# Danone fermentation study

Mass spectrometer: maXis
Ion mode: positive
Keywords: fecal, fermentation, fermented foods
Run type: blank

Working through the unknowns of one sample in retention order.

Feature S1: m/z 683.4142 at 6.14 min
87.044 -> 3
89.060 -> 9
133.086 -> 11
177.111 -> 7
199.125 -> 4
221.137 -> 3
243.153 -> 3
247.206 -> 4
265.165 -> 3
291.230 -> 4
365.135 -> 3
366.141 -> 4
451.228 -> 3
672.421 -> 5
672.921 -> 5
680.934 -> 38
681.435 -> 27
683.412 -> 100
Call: Fragments with one fitting formula: 89.060 C4H9O2+, 87.044 C4H7O2+. Formula: undetermined. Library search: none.

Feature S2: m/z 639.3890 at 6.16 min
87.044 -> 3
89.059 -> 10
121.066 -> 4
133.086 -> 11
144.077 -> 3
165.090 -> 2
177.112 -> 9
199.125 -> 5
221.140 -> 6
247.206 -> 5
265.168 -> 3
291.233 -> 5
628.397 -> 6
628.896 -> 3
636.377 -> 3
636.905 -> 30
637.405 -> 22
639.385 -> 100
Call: Fragments with one fitting formula: 121.066 C8H9O+, 89.059 C4H9O2+, 87.044 C4H7O2+. Formula: undetermined. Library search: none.

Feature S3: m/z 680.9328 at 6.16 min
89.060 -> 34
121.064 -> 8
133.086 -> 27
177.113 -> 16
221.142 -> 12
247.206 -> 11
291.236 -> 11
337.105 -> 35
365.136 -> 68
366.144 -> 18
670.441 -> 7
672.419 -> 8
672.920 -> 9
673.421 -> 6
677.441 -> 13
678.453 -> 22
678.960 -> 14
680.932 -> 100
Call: Fragments with one fitting formula: 89.060 C4H9O2+. Formula: undetermined. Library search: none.

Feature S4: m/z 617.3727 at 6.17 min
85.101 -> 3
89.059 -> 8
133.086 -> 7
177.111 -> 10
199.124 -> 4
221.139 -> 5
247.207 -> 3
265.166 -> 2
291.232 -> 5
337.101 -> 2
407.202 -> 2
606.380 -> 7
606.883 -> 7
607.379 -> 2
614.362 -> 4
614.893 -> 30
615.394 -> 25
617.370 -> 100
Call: Fragments with one fitting formula: 89.059 C4H9O2+, 85.101 C6H13+. Formula: undetermined. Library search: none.

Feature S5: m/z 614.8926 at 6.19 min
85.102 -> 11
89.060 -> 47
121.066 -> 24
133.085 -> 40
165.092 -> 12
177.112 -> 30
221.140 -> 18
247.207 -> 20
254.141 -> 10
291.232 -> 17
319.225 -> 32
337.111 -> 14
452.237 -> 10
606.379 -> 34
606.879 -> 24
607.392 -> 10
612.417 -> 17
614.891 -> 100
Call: Fragments with one fitting formula: 165.092 C10H13O2+, 121.066 C8H9O+, 89.060 C4H9O2+, 85.102 C6H13+. Formula: undetermined. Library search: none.

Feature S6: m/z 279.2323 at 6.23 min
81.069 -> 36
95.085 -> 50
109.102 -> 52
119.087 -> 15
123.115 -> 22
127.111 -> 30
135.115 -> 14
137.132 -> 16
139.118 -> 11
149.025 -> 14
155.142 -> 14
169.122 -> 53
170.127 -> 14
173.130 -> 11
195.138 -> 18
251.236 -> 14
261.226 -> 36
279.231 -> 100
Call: Ion formula C18H31O2+; adduct and structure open.

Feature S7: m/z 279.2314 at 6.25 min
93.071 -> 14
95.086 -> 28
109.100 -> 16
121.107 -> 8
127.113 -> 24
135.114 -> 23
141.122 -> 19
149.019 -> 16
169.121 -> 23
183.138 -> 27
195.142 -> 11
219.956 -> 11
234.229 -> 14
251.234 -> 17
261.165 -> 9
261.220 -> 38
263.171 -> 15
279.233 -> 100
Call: Ion formula C18H31O2+; adduct and structure open.

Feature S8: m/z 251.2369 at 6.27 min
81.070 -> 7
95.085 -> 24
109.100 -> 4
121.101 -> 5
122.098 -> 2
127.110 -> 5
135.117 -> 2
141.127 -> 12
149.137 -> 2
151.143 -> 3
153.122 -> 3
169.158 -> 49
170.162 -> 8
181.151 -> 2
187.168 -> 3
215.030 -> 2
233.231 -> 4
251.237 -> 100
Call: Ion formula C17H31O+; adduct and structure open. A better scan would help confirm this. Confidence 0.97.
Peak formulas, by exact mass: 251.237: C17H31O+ precursor; 169.158: C11H21O+; 141.127: C9H17O+; 135.117: C10H15+; 121.101: C9H13+; 95.085: C7H11+; 81.070: C6H9+

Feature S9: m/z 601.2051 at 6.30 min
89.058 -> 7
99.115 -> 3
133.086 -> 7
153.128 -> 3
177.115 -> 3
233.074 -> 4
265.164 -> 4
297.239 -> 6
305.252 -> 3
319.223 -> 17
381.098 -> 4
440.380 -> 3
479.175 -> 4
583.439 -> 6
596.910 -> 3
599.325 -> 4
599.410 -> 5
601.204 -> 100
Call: Tentative composition C32H34NaO10+. A better scan would help confirm this.

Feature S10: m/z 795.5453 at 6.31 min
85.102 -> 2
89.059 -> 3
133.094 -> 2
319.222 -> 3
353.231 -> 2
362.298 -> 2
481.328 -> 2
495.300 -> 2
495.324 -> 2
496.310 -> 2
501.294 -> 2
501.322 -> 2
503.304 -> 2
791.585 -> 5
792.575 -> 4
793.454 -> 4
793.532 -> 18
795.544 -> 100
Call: Tentative composition C39H80NaO14+. Another ion of the same compound would help confirm this.

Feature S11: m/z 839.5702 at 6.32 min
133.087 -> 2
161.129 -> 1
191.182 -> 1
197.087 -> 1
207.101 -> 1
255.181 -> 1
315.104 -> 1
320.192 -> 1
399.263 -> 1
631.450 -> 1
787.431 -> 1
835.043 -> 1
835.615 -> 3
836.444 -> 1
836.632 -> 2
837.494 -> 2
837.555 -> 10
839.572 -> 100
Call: Tentative composition C41H84NaO15+. Another ion of the same compound would help confirm this.

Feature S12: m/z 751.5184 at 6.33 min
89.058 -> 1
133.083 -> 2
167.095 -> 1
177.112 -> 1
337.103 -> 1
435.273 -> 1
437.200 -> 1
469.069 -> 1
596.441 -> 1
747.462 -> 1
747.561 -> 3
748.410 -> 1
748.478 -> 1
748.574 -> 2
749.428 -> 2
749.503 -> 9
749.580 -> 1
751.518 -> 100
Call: Tentative composition C37H76NaO13+. Another ion of the same compound would help confirm this.

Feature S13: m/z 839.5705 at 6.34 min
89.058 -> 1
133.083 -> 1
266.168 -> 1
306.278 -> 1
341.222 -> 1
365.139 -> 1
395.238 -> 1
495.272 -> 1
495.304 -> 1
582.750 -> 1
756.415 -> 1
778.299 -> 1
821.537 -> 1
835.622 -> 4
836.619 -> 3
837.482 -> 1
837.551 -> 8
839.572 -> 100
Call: Tentative composition C41H84NaO15+. Another ion of the same compound would help confirm this.

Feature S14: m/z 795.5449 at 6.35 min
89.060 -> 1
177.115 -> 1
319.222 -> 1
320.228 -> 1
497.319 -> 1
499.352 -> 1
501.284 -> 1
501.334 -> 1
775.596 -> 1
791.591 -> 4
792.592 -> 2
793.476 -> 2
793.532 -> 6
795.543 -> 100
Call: Tentative composition C39H80NaO14+. Another ion of the same compound would help confirm this.

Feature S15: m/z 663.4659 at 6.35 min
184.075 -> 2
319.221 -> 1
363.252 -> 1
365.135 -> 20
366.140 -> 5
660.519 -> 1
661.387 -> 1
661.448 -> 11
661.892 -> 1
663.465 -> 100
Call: Tentative composition C33H68NaO11+. Another ion of the same compound would help confirm this.

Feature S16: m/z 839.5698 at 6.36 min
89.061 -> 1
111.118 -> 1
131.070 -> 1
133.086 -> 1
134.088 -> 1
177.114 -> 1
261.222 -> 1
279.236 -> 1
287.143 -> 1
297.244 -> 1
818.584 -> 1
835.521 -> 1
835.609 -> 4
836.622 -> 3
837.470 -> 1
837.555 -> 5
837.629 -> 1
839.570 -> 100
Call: Tentative composition C41H84NaO15+. Another ion of the same compound would help confirm this.

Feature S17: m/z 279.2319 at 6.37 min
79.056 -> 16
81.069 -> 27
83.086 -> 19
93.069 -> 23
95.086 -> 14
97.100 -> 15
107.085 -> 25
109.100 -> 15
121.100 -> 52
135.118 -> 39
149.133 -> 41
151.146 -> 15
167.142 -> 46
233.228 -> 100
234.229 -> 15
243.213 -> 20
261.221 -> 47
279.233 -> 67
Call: Ion formula C18H31O2+; adduct and structure open. A better scan would help confirm this.

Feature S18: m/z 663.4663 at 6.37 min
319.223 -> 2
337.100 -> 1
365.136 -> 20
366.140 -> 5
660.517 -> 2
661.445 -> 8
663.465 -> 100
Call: Tentative composition C33H68NaO11+. Another ion of the same compound would help confirm this.

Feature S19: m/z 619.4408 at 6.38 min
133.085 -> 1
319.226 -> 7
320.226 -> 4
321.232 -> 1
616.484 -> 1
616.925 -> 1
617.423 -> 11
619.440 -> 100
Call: Tentative composition C31H64NaO10+. Another ion of the same compound would help confirm this.

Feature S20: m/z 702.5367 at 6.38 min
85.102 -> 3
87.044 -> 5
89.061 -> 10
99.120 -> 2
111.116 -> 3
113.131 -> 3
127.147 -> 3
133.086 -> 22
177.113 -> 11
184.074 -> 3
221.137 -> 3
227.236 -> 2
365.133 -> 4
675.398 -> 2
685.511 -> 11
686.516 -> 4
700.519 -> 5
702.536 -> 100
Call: Tentatively CCCCCCCCCCCCCOCCOCCOCCOCCOCCOCCOCCOCCOCCOCCOCCO or a related isomer (C35H72O12, [M+NH4]+). Confidence 0.51.
Peak formulas, by exact mass: 702.536: C35H76NO12+ precursor; 685.511: C35H73O12+; 177.113: C8H17O4+; 133.086: C6H13O3+; 111.116: C8H15+; 89.061: C4H9O2+; 87.044: C4H7O2+; 85.102: C6H13+
Ranked candidates for C35H72O12 [M+NH4]+: CCCCCCCCCCCCCOCCOCCOCCOCCOCCOCCOCCOCCOCCOCCOCCO: 41%; CC(C)CCCCCCCCCCOCCOCCOCCOCCOCCOCCOCCOCCOCCOCCOCCO: 7%; other: 52%

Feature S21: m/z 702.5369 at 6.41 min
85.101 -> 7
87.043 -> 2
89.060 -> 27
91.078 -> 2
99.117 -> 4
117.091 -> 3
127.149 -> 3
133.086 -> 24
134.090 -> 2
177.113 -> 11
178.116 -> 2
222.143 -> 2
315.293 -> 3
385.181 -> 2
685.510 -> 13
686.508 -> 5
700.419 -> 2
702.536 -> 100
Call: Tentatively CCCCCCCCCCCCCOCCOCCOCCOCCOCCOCCOCCOCCOCCOCCOCCO or a related isomer (C35H72O12, [M+NH4]+). Confidence 0.51.
Peak formulas, by exact mass: 702.536: C35H76NO12+ precursor; 686.508: C34H72NO12+; 685.510: C35H73O12+; 315.293: C22H37N+•; 177.113: C8H17O4+; 133.086: C6H13O3+; 127.149: C9H19+; 117.091: C6H13O2+; 99.117: C7H15+; 89.060: C4H9O2+; 85.101: C6H13+
Ranked candidates for C35H72O12 [M+NH4]+: CCCCCCCCCCCCCOCCOCCOCCOCCOCCOCCOCCOCCOCCOCCOCCO: 41%; CC(C)CCCCCCCCCCOCCOCCOCCOCCOCCOCCOCCOCCOCCOCCOCCO: 7%; other: 52%

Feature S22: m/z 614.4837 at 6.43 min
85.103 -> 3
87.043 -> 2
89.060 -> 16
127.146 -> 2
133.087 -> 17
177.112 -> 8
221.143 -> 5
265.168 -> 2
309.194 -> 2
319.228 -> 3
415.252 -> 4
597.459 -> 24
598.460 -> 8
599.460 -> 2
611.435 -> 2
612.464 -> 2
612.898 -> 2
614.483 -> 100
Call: Tentatively CCCCCCCCCCCCCOCCOCCOCCOCCOCCOCCOCCOCCOCCO or a related isomer (C31H64O10, [M+NH4]+). Class: Organooxygen compounds. Confidence 0.51.
Peak formulas, by exact mass: 614.483: C31H68NO10+ precursor; 597.459: C31H65O10+; 415.252: C18H39O10+; 319.228: C20H31O3+; 221.143: C13H19NO2+•; 177.112: C8H17O4+; 133.087: C6H13O3+; 89.060: C4H9O2+; 87.043: C4H7O2+
Ranked candidates for C31H64O10 [M+NH4]+: CCCCCCCCCCCCCOCCOCCOCCOCCOCCOCCOCCOCCOCCO: 37%; CC(C)CCCCCCCCCCOCCOCCOCCOCCOCCOCCOCCOCCOCCO: 6%; CCCCCCCCCCC(C)COCCOCCOCCOCCOCCOCCOCCOCCOCCO: 4%; other: 53%

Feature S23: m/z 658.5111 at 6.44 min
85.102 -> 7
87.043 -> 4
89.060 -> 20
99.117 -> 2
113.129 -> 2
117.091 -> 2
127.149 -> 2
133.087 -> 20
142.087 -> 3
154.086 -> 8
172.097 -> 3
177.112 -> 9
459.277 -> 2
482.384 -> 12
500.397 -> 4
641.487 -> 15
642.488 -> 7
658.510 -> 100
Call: Tentative composition C33H72NO11+. Confidence 0.68.
Peak formulas, by exact mass: 658.510: C33H72NO11+ precursor; 641.487: C33H69O11+; 177.112: C8H17O4+; 172.097: C8H14NO3+; 154.086: C8H12NO2+; 133.087: C6H13O3+; 117.091: C6H13O2+; 99.117: C7H15+; 89.060: C4H9O2+; 85.102: C6H13+

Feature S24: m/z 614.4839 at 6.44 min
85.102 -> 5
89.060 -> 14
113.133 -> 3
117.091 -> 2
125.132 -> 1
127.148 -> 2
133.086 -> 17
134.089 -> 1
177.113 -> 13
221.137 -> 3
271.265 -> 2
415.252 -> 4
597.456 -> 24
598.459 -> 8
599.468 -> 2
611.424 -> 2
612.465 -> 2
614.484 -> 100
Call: Tentatively CCCCCCCCCCCCCOCCOCCOCCOCCOCCOCCOCCOCCOCCO or a related isomer (C31H64O10, [M+NH4]+). Confidence 0.51.
Peak formulas, by exact mass: 614.484: C31H68NO10+ precursor; 597.456: C31H65O10+; 271.265: C17H35O2+; 177.113: C8H17O4+; 133.086: C6H13O3+; 127.148: C9H19+; 125.132: C9H17+; 117.091: C6H13O2+; 113.133: C8H17+; 89.060: C4H9O2+; 85.102: C6H13+
Ranked candidates for C31H64O10 [M+NH4]+: CCCCCCCCCCCCCOCCOCCOCCOCCOCCOCCOCCOCCOCCO: 37%; CC(C)CCCCCCCCCCOCCOCCOCCOCCOCCOCCOCCOCCOCCO: 6%; CCCCCCCCCCC(C)COCCOCCOCCOCCOCCOCCOCCOCCOCCO: 4%; other: 53%

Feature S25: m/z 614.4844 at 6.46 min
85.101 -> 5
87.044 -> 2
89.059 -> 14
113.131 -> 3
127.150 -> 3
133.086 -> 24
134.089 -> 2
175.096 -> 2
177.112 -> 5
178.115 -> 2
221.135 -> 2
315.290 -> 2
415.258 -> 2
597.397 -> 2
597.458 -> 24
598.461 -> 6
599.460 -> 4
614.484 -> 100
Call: Tentatively CCCCCCCCCCCCCOCCOCCOCCOCCOCCOCCOCCOCCOCCO or a related isomer (C31H64O10, [M+NH4]+). Confidence 0.51.
Peak formulas, by exact mass: 614.484: C31H68NO10+ precursor; 597.458: C31H65O10+; 315.290: C19H39O3+; 177.112: C8H17O4+; 175.096: C8H15O4+; 133.086: C6H13O3+; 89.059: C4H9O2+; 87.044: C4H7O2+; 85.101: C6H13+
Ranked candidates for C31H64O10 [M+NH4]+: CCCCCCCCCCCCCOCCOCCOCCOCCOCCOCCOCCOCCOCCO: 37%; CC(C)CCCCCCCCCCOCCOCCOCCOCCOCCOCCOCCOCCOCCO: 6%; CCCCCCCCCCC(C)COCCOCCOCCOCCOCCOCCOCCOCCOCCO: 4%; other: 53%
